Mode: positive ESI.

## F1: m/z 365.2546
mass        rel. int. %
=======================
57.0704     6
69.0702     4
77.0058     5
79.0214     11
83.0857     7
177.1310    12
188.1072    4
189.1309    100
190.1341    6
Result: Small ions: 83.0857 C6H11+, 57.0704 C4H9+. Tentative formulas, best first: C19H41O2S2+ (score 0.27, explains 87%). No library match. It comes off at 180 s.

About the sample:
Source given for the study: environmental samples
MS platform: Q Exactive
Preparation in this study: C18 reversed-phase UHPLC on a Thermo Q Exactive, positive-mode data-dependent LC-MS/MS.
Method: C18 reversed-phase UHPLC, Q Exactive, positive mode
Data set: EMP 500 Metabolomics
